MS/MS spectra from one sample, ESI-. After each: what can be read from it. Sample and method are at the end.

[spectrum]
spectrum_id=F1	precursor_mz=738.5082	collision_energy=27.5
    (78.958, 34)
    (179.957, 26)
    (197.113, 21)
    (279.233, 100) (C18H31O2-)
Annotation: Probably PE 36:4, C41H74NO8P, as [M-H]-.

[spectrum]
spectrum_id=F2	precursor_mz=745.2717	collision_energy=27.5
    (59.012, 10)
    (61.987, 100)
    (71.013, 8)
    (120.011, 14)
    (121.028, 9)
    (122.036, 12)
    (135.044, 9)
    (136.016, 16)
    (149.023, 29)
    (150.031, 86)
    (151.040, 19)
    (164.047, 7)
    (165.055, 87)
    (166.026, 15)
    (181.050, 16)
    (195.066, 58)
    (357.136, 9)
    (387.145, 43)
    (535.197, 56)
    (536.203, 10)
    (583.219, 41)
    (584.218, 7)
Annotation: Precursor loses C6H10O5 to 583.219. Low-mass fragments fit 166.026 C6H4N3O3-, 150.031 C6H4N3O2-, 122.036 C5H4N3O-. Formula: undetermined. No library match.

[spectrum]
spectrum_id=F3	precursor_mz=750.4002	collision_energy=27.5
    (99.055, 4)
    (128.034, 13)
    (143.045, 14)
    (153.001, 4)
    (154.009, 12) (C5H4N3OS-)
    (182.004, 5) (C6H4N3O2S-)
    (254.077, 4)
    (272.089, 12) (C10H14N3O6-)
    (306.076, 32) (C10H16N3O6S-)
    (415.322, 5) (C27H43O3-)
    (443.317, 9) (C28H43O4-)
    (449.309, 5)
    (461.327, 3)
    (474.362, 3)
    (477.305, 100) (C28H45O4S-)
    (478.308, 16)
Annotation: Ion formula probably C38H60N3O10S-.

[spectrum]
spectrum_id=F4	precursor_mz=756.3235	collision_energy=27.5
    (58.029, 10)
    (74.023, 23)
    (86.023, 8)
    (99.055, 18)
    (109.040, 6)
    (128.034, 46)
    (135.055, 8) (C5H5N5-•)
    (143.045, 53)
    (146.045, 8)
    (179.046, 14) (C8H7N2O3-)
    (210.088, 17) (C9H12N3O3-)
    (247.138, 13)
    (254.078, 28) (C10H12N3O5-)
    (255.029, 5)
    (271.024, 10)
    (272.028, 6) (C7H6N5O7-)
    (272.089, 52) (C10H14N3O6-)
    (300.027, 18)
    (301.031, 13) (C10H9N2O9-)
    (627.280, 5)
    (738.310, 17)
    (756.323, 100) (precursor)
Annotation: Ion formula probably C40H46N5O10-.

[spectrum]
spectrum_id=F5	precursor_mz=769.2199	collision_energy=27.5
    (165.018, 5)
    (193.013, 4)
    (243.029, 3)
    (257.045, 16) (C14H9O5-)
    (269.046, 13) (C15H9O5-)
    (271.025, 20)
    (285.040, 31) (C15H9O6-)
    (286.045, 4)
    (299.019, 6)
    (313.035, 4)
    (314.043, 100) (C16H10O7-•)
    (315.049, 15)
    (769.219, 69) (precursor)
Annotation: [M-H]- of C34H42O20; a weak lead is COc1cc(-c2oc3cc(O)cc(O)c3c(=O)c2OC2OC(COC3OC(C)C(O)C(O)C3O)C(OC3OC(C)C(O)C(O)C3O)C(O)C2O)ccc1O or something close to it. Class: Flavonoids.
Structure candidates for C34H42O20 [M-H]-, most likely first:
Typhaneoside, COc1cc(-c2oc3cc(O)cc(O)c3c(=O)c2OC2OC(COC3OC(C)C(O)C(O)C3O)C(O)C(O)C2OC2OC(C)C(O)C(O)C2O)ccc1O, p=30%
COc1cc(-c2oc3cc(O)cc(O)c3c(=O)c2OC2OC(COC3OC(C)C(O)C(O)C3OC3OC(C)C(O)C(O)C3O)C(O)C(O)C2O)ccc1O, p=8%
COc1cc(-c2c(OC3OC(COC4OC(C)C(O)C(O)C4O)C(O)C(O)C3OC3OC(C)C(O)C(O)C3O)oc3c(O)cc(O)cc3c2=O)ccc1O, p=8%
COc1cc(-c2oc3cc(O)cc(O)c3c(=O)c2OC2OC(COC3OC(C)C(O)C(O)C3O)C(OC3OC(C)C(O)C(O)C3O)C(O)C2O)ccc1O, p=6%
COc1cc(-c2oc3cc(O)cc(O)c3c(=O)c2OC2(C3OC(C)C(O)C(O)C3O)OC(COC3OC(C)C(O)C(O)C3O)C(O)C(O)C2O)ccc1O, p=6%
something else, p=42%

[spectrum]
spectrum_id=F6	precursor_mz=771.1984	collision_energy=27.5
    (110.000, 9)
    (111.007, 6)
    (139.003, 9)
    (151.003, 18)
    (152.010, 7)
    (165.990, 10)
    (178.997, 12)
    (227.034, 7) (C13H7O4-)
    (242.022, 7)
    (243.030, 12) (C13H7O5-)
    (255.029, 8)
    (270.017, 8)
    (271.025, 54)
    (272.031, 9)
    (287.020, 20)
    (288.028, 10) (C14H8O7-•)
    (299.020, 59)
    (300.025, 10)
    (316.022, 73) (C15H8O8-•)
    (317.029, 12)
    (753.191, 6) (C33H37O20-)
    (771.199, 100) (precursor)
Annotation: [M-H]- of C33H40O21; a weak lead is Myricetin 3-(2G-rhamnosylrutinoside), CC1OC(OCC2OC(Oc3c(-c4cc(O)c(O)c(O)c4)oc4cc(O)cc(O)c4c3=O)C(OC3OC(C)C(O)C(O)C3O)C(O)C2O)C(O)C(O)C1O or something close to it. Class: Flavonoids.

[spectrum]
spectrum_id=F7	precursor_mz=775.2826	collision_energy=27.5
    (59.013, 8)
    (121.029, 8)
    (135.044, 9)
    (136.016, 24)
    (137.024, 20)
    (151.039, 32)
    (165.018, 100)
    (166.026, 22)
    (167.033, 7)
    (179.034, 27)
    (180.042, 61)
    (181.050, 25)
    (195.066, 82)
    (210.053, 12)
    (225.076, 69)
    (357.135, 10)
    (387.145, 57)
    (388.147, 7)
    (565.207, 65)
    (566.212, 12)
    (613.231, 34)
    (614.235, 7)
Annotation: Precursor loses C6H10O5 to 613.231. Low-mass fragments fit 166.026 C6H4N3O3-. Formula: undetermined. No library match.

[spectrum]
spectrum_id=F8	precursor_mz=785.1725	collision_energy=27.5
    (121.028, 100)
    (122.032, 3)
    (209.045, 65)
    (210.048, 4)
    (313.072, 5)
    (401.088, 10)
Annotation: Ion formula probably C40H33O17-.

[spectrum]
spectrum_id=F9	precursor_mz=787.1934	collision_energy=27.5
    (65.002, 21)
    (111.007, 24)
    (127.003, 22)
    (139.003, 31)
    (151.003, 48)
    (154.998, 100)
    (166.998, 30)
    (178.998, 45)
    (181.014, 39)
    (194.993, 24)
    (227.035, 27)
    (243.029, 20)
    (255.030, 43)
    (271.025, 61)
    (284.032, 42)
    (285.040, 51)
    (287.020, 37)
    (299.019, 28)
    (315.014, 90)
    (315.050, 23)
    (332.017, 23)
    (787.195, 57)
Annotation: Ion formula C33H39O22-; adduct and structure open.

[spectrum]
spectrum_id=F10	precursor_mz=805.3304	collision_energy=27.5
    (59.013, 29)
    (71.013, 20)
    (89.023, 13)
    (101.023, 11)
    (120.081, 13)
    (122.060, 17) (C5H6N4-•)
    (134.060, 28) (C6H6N4-•)
    (152.071, 6)
    (239.119, 8) (C15H15N2O-)
    (251.118, 6)
    (263.082, 6) (C16H11N2O2-)
    (264.090, 9)
    (265.098, 9) (C16H13N2O2-)
    (277.099, 6) (C17H13N2O2-)
    (279.114, 29) (C17H15N2O2-)
    (291.113, 7) (C18H15N2O2-)
    (650.237, 8) (C33H36N3O11-)
    (651.243, 11) (C33H37N3O11-•)
    (682.263, 16) (C34H40N3O12-)
    (773.304, 100) (C40H45N4O12-)
    (774.307, 22)
    (805.330, 52) (precursor)
Annotation: [M-H]- of C41H50N4O13; a weak lead is C=CC1=C(C)C(Cc2[nH]c(C3c4[nH]c(Cc5[nH]c(C=O)c(C)c5CCOC5OC(CO)C(O)C(O)C5O)c(C)c4C(=O)C3C(=O)OC)c(CCC(=O)O)c2C)NC1=O or something close to it.
Structure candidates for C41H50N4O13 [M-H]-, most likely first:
C=CC1=C(C)C(Cc2[nH]c(C3c4[nH]c(Cc5[nH]c(C=O)c(C)c5CCOC5OC(CO)C(O)C(O)C5O)c(C)c4C(=O)C3C(=O)OC)c(CCC(=O)O)c2C)NC1=O, p=62%
something else, p=38%

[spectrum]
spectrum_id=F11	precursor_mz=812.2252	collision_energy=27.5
    (134.024, 30)
    (139.003, 24)
    (151.003, 32)
    (153.018, 38)
    (162.019, 29)
    (166.998, 27)
    (178.998, 27)
    (193.014, 22) (C9H5O5-)
    (206.009, 23)
    (227.035, 31) (C13H7O4-)
    (255.029, 40)
    (271.025, 31)
    (284.032, 27)
    (285.041, 33) (C15H9O6-)
    (299.021, 32)
    (317.030, 24) (C15H9O8-)
    (322.035, 24)
    (339.038, 35) (C17H9NO7-•)
    (340.046, 100) (C17H10NO7-)
    (357.049, 42) (C17H11NO8-•)
    (794.212, 35)
    (812.223, 67) (precursor)
Annotation: Ion formula probably C35H42NO21-.

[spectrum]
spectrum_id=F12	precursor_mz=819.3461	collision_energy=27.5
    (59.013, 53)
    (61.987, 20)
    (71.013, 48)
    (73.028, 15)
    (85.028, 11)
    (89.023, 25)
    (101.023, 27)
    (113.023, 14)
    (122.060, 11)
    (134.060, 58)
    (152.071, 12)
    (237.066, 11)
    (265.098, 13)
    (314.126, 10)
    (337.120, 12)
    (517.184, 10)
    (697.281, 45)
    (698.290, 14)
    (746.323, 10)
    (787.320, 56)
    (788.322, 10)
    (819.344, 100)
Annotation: Precursor loses CH4O to 787.320. Formula: undetermined. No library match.

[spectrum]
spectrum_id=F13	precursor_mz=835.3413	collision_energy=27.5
    (59.013, 28)
    (71.013, 17)
    (89.023, 10)
    (101.023, 11)
    (122.060, 9)
    (134.060, 27) (C6H6N4-•)
    (152.070, 7)
    (278.106, 7)
    (279.114, 8) (C17H15N2O2-)
    (285.124, 12) (C16H17N2O3-)
    (293.093, 9) (C17H13N2O3-)
    (307.108, 7) (C18H15N2O3-)
    (400.168, 7) (C24H22N3O3-)
    (666.229, 32) (C33H36N3O12-)
    (680.244, 7)
    (712.271, 10) (C35H42N3O13-)
    (727.303, 10) (C41H45NO11-•)
    (771.289, 55) (C40H43N4O12-)
    (772.292, 13)
    (803.315, 100) (C41H47N4O13-)
    (804.317, 26)
    (835.337, 17) (precursor)
Annotation: Ion formula probably C42H51N4O14-.

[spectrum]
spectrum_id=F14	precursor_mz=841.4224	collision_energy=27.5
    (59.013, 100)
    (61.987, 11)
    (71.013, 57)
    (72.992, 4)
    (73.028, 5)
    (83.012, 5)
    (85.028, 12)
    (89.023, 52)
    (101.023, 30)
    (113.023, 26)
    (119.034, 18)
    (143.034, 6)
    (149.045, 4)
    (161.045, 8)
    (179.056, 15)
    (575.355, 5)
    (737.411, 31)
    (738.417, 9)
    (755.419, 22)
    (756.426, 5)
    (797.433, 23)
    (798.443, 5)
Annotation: Ion formula C42H65O17-; adduct and structure open.

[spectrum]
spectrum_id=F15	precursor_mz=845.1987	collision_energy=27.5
    (88.987, 8)
    (151.003, 7)
    (178.997, 4)
    (243.030, 11) (C13H7O5-)
    (255.030, 24)
    (256.033, 4)
    (271.025, 62)
    (272.029, 6)
    (300.027, 100) (C15H8O7-•)
    (301.032, 12)
    (755.204, 80) (C33H39O20-)
    (756.208, 17)
Annotation: Ion C35H41O24-, likely [M+HCOO]- of C34H40O22; structure open. Class: Flavonoids.

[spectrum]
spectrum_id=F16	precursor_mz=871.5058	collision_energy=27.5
    (71.013, 12)
    (89.023, 12)
    (101.023, 11)
    (113.023, 6)
    (125.023, 5)
    (161.045, 4)
    (183.138, 12) (C11H19O2-)
    (195.138, 12) (C12H19O2-)
    (213.149, 100) (C12H21O3-)
    (214.152, 5)
    (235.082, 5) (C9H15O7-)
    (277.217, 44) (C18H29O2-)
    (379.124, 3)
    (397.135, 32) (C15H25O12-)
    (415.146, 10) (C15H27O13-)
Annotation: Ion formula probably C45H75O16-.

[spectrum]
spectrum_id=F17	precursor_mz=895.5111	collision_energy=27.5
    (78.958, 6)
    (110.984, 4)
    (185.022, 3)
    (279.233, 100) (C18H31O2-)
    (280.236, 9)
    (447.252, 40) (C22H40O7P-)
    (448.257, 4)
Annotation: Ion formula probably C44H81O14P2-.

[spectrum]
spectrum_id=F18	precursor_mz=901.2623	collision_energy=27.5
    (151.003, 4)
    (227.035, 22) (C13H7O4-)
    (255.030, 69)
    (256.035, 7)
    (283.025, 62)
    (284.033, 98) (C15H8O6-•)
    (285.039, 22)
    (446.086, 5)
    (739.209, 100) (C33H39O19-)
    (740.213, 18)
Annotation: Ion C39H49O24-, likely [M-H]- of C39H50O24; structure open. Class: Flavonoids.
Structure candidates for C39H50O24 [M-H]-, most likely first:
CC1OC(OCC2OC(Oc3c(-c4ccc(O)cc4)oc4cc(OC5OC(CO)C(O)C(O)C5O)cc(O)c4c3=O)C(OC3OC(C)C(O)C(O)C3O)C(O)C2O)C(O)C(O)C1O, p=19%
something else, p=81%

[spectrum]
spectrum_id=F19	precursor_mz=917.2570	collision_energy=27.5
    (70.009, 5)
    (151.003, 5)
    (199.039, 4) (C12H7O3-)
    (227.034, 5)
    (243.030, 5) (C13H7O5-)
    (255.030, 6)
    (271.025, 62)
    (272.028, 5)
    (299.020, 100)
    (300.026, 31)
    (301.034, 8)
    (462.080, 17) (C21H18O12-•)
    (755.204, 28) (C33H39O20-)
    (756.210, 5)
    (917.257, 40) (precursor)
Annotation: Ion C39H49O25-, likely [M-H]- of C39H50O25; structure open. Class: Flavonoids.
Structure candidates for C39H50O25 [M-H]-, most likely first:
CC1OC(OCC2OC(Oc3c(-c4ccc(O)c(O)c4)oc4cc(OC5OC(CO)C(O)C(O)C5O)cc(O)c4c3=O)C(OC3OC(C)C(O)C(O)C3O)C(O)C2O)C(O)C(O)C1O, p=19%
something else, p=81%

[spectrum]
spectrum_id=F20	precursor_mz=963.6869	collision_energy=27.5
    (81.033, 6)
    (83.049, 15)
    (225.160, 9) (C12H21N2O2-)
    (451.329, 8)
    (903.665, 100) (C48H87N8O8-)
    (904.668, 29)
Annotation: [M+CH3COO]- of C48H88N8O8; best candidate, uncertain: O=C1CCCCC(=O)NCCCCCCNC(=O)CCCCC(=O)NCCCCCCNC(=O)CCCCC(=O)NCCCCCCNC(=O)CCCCC(=O)NCCCCCCN1.
Structure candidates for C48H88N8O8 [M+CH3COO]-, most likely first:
O=C1CCCCC(=O)NCCCCCCNC(=O)CCCCC(=O)NCCCCCCNC(=O)CCCCC(=O)NCCCCCCNC(=O)CCCCC(=O)NCCCCCCN1, p=68%
something else, p=32%

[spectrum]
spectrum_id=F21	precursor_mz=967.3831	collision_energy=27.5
    (71.013, 23)
    (85.028, 5)
    (89.023, 17)
    (101.023, 13)
    (106.065, 5)
    (113.023, 7)
    (119.034, 6)
    (122.060, 14) (C5H6N4-•)
    (134.060, 37) (C6H6N4-•)
    (152.071, 7)
    (239.119, 5) (C15H15N2O-)
    (265.098, 7) (C16H13N2O2-)
    (279.114, 15) (C17H15N2O2-)
    (360.171, 5) (C22H22N3O2-)
    (755.294, 12)
    (773.304, 47)
    (774.306, 11)
    (787.319, 81)
    (788.322, 19)
    (805.330, 100)
    (806.334, 25)
    (847.339, 7)
Annotation: Ion C47H59N4O18-, likely [M-H]- of C47H60N4O18; structure open.

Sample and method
Source given for the study: Polygonatum cyrtonema
Mass spectrometer: Q Exactive
Title: Reference metabolome of Polygonatum cyrtonema, several tissues, redundant spectra removed
